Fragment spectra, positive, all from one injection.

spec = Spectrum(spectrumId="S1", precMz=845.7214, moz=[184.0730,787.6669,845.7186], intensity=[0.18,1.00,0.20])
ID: Ion formula probably C48H97N2O9+. This ion alone may not settle the call. Estimated probability 0.56. It comes off at 7.7 min.

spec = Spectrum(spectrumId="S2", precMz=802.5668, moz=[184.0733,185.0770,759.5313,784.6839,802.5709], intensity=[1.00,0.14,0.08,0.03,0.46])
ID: Ion formula probably C45H82NNaO7P+. This ion alone may not settle the call. Estimated probability 0.84. It comes off at 7.8 min.

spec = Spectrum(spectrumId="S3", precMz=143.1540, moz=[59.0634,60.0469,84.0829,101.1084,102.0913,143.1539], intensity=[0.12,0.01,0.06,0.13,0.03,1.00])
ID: Ion formula probably C8H19N2+. A better scan would help confirm this. It comes off at 7.9 min.

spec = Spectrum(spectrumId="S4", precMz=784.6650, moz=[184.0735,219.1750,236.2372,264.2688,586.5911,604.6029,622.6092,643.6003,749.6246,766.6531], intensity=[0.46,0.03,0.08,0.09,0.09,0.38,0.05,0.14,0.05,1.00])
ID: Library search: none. Formula: undetermined. Mass differences fit H2O to 766.6531, C6H12O6 to 604.6029. It comes off at 7.9 min.

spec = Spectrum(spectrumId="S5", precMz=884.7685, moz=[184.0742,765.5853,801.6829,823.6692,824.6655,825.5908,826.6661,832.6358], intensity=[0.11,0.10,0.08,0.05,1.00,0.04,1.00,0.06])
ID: Ion formula probably C56H102NO6+. Much of the strong signal is not assigned to this ion. It comes off at 7.9 min.

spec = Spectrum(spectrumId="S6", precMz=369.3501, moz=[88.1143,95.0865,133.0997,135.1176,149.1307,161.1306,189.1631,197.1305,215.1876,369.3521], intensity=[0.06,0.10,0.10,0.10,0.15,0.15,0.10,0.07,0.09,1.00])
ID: Peaks explained: 189.1631 C14H21+, 135.1176 C10H15+, 95.0865 C7H11+. The ion is C27H45+. It comes off at 7.9 min.

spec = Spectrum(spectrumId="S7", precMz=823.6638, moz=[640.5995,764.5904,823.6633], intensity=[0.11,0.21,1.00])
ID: [M+Na]+ of SM 41:1;O2, C46H93N2O6P. Estimated probability 0.95. It comes off at 8.0 min.

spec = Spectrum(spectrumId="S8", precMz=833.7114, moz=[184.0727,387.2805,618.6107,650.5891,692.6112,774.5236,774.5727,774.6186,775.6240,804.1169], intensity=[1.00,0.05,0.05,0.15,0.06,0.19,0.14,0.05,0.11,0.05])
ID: C47H98N2O7P+; most likely C47H97N2O7P as [M+H]+. No structure assigned. A better scan would help confirm this. Estimated probability 0.83. It comes off at 8.0 min.

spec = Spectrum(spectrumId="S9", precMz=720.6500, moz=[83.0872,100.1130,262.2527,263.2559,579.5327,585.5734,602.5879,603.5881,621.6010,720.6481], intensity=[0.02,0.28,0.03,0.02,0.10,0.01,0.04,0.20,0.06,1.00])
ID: C45H86NO5+; most likely C45H85NO5 as [M+H]+. No structure assigned. Estimated probability 0.70. It comes off at 8.0 min.
Chance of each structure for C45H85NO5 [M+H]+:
- CCCCCCCCC=CCCCCCCCC(=O)OCC(COCCN(CC)CC)OC(=O)CCCCCCCC=CCCCCCCCC, p=25%
- none of these, p=75%

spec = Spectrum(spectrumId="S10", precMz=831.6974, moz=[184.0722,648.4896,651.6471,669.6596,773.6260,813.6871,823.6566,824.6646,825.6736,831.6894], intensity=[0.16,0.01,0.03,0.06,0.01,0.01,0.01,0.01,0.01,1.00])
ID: Tentatively the lipid SM 42:1;O3 (C47H95N2O7P, [M+H]+). A better scan would help confirm this. Estimated probability 0.51. It comes off at 8.0 min.

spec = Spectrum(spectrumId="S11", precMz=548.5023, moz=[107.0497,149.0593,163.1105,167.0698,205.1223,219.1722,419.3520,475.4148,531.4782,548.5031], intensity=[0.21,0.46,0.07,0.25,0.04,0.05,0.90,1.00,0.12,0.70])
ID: Likely Irganox 1076, CCCCCCCCCCCCCCCCCCOC(=O)CCc1cc(C(C)(C)C)c(O)c(C(C)(C)C)c1 or a close isomer (C35H62O3, [M+NH4]+). Estimated probability 0.87. It comes off at 8.1 min.
Chance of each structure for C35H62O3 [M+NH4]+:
- Irganox 1076, CCCCCCCCCCCCCCCCCCOC(=O)CCc1cc(C(C)(C)C)c(O)c(C(C)(C)C)c1, p=39%
- octadecyl 3-(2,3-ditert-butyl-4-hydroxyphenyl)propanoate, CCCCCCCCCCCCCCCCCCOC(=O)CCc1ccc(O)c(C(C)(C)C)c1C(C)(C)C, p=3%
- none of these, p=58%

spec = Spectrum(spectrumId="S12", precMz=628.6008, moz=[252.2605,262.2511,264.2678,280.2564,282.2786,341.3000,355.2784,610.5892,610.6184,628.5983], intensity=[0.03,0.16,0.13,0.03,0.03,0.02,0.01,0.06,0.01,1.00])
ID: The ion is C42H78NO2+. A better scan would help confirm this. It comes off at 8.1 min.

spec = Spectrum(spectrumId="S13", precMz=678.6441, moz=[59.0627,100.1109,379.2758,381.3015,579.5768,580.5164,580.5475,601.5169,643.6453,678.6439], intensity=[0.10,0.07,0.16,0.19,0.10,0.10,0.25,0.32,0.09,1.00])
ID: Likely inorganic or metal-containing ion. A better scan would help confirm this. Estimated probability 0.58. It comes off at 8.1 min.

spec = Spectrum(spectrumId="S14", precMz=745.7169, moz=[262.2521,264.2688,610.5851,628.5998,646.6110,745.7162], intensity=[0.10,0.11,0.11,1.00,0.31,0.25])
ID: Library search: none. Formula candidates: C48H93N2O3+ (score 0.70, explains 78%). Top candidate: [M+H]+ of C48H92N2O3. It comes off at 8.1 min.

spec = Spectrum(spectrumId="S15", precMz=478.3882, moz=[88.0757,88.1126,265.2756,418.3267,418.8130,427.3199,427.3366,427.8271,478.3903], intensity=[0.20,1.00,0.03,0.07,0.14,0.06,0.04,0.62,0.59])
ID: Ion formula probably C29H52NO4+. A better scan would help confirm this. Estimated probability 0.87. It comes off at 8.1 min.

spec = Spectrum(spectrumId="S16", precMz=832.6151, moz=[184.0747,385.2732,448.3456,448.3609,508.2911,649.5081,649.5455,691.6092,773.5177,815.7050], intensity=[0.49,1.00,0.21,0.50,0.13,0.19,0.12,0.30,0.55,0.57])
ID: Ion formula probably C49H87NO7P+. A better scan would help confirm this. It comes off at 8.2 min.

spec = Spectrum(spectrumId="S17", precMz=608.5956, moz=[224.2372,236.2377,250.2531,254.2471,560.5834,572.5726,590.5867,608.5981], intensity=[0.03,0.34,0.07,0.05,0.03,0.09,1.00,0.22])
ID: Tentatively the lipid Cer 39:1;O2 (C39H77NO3, [M+H]+). Estimated probability 0.62. It comes off at 8.2 min.

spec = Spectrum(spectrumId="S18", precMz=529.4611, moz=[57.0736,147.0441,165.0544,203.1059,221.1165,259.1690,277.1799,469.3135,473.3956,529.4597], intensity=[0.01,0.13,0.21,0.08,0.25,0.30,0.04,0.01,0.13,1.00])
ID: [M+H]+ of C35H60O3; a weak lead is CCCCCCCCCCCCCCCCCCOC(=O)C=Cc1cc(C(C)(C)C)c(O)c(C(C)(C)C)c1 or something close to it. Estimated probability 0.67. It comes off at 8.3 min.
Chance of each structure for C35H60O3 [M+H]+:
- CCCCCCCCCCCCCCCCCCOC(=O)C=Cc1cc(C(C)(C)C)c(O)c(C(C)(C)C)c1, p=67%
- none of these, p=33%

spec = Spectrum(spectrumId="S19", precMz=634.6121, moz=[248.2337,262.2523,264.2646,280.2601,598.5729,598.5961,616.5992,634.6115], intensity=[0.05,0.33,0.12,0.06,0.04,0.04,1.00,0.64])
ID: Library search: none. Formula candidates: C41H80NO3+ (score 0.96, explains 47%). Top candidate: [M+H]+ of C41H79NO3. It comes off at 8.4 min.

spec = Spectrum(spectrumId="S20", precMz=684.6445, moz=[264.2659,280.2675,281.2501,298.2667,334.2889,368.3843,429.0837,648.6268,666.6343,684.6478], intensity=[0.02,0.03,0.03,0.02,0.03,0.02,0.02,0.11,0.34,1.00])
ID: Ion formula probably C42H86NO5+. A better scan would help confirm this. It comes off at 8.4 min.

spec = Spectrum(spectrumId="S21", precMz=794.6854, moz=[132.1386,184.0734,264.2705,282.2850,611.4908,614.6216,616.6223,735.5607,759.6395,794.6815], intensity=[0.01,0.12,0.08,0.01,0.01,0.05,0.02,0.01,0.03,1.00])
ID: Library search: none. Formula: undetermined. Mass differences fit C6H12O6 to 614.6216. By mass alone: 132.1386 C7H18NO+. It comes off at 8.4 min.

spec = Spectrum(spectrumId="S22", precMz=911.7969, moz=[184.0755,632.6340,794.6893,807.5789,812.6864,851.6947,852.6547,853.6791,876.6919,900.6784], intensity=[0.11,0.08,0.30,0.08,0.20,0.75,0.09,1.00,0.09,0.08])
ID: Ion formula probably C54H107N2O8+. It comes off at 8.4 min.

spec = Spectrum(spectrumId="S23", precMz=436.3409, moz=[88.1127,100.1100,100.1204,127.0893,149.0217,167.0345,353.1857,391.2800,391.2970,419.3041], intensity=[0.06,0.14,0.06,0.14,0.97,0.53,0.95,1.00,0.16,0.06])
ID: The ion is C26H46NO4+. A better scan would help confirm this. It comes off at 8.4 min.

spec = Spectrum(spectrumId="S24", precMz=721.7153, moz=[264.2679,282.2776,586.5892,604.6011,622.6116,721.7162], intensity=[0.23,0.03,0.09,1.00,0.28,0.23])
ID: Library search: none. Formula candidates: C46H93N2O3+ (score 0.38, explains 76%). It comes off at 8.4 min.

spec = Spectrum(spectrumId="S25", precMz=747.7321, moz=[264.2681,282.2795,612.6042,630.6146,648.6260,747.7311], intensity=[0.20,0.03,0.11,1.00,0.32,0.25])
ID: Tentatively the lipid Cer 48:3;O2 (C48H91NO3, [M+NH4]+). Estimated probability 0.64. It comes off at 8.4 min.

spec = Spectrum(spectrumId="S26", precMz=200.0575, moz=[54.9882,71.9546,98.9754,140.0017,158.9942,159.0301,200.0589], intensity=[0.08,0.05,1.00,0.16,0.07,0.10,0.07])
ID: Likely calcium adduct ion: CaC7H14NO3+. Estimated probability 0.58. It comes off at 8.4 min.

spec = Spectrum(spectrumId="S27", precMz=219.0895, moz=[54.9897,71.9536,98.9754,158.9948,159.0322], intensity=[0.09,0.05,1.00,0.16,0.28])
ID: Likely metal adduct ion. Estimated probability 0.71. It comes off at 8.4 min.

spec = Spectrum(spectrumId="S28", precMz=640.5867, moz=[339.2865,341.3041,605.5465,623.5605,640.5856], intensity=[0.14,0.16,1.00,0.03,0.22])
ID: Ion formula probably C39H78NO5+. This ion alone may not settle the call. It comes off at 8.5 min.

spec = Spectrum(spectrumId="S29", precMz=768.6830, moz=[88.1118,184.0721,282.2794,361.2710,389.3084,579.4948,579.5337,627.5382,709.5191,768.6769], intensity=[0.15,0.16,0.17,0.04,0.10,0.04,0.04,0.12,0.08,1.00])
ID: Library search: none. Formula: undetermined. By mass alone: 88.1118 C5H14N+. It comes off at 8.5 min.

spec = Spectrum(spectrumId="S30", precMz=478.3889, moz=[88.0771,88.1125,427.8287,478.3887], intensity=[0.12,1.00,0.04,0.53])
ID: Ion formula probably C29H52NO4+. A better scan would help confirm this. Estimated probability 0.83. It comes off at 8.5 min.

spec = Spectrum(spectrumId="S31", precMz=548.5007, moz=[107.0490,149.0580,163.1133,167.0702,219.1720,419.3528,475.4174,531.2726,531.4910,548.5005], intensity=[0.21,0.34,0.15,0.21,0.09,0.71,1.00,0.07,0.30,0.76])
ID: [M+NH4]+ of C35H62O3; a weak lead is Irganox 1076, CCCCCCCCCCCCCCCCCCOC(=O)CCc1cc(C(C)(C)C)c(O)c(C(C)(C)C)c1 or something close to it. A better scan would help confirm this. Estimated probability 0.70. It comes off at 8.5 min.
Chance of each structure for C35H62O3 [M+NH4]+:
- Irganox 1076, CCCCCCCCCCCCCCCCCCOC(=O)CCc1cc(C(C)(C)C)c(O)c(C(C)(C)C)c1, p=70%
- none of these, p=30%

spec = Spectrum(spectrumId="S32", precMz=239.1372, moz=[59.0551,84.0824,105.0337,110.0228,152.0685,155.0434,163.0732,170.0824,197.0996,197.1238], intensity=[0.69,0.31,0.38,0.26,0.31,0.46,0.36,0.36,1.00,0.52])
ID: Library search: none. Formula: undetermined. It comes off at 8.6 min.

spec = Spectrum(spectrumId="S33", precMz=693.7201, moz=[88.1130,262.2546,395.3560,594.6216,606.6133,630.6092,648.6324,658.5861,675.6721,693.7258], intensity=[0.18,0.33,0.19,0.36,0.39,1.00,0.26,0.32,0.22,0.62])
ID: Likely inorganic or metal-containing ion. A better scan would help confirm this. Estimated probability 0.78. It comes off at 8.6 min.

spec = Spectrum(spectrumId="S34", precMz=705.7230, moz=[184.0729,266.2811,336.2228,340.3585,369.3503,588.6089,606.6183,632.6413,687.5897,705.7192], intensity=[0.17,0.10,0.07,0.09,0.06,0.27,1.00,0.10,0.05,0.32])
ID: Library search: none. Formula candidates: C46H93N2O2+ (score 0.26, explains 45%). It comes off at 8.6 min.

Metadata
Species: Homo sapiens
Sample metadata: material: plasma; method: reversed-phase LC-MS, positive mode, QTOF; treatment: peak exercise; clinical group: scleroderma, low risk of PAH
Study: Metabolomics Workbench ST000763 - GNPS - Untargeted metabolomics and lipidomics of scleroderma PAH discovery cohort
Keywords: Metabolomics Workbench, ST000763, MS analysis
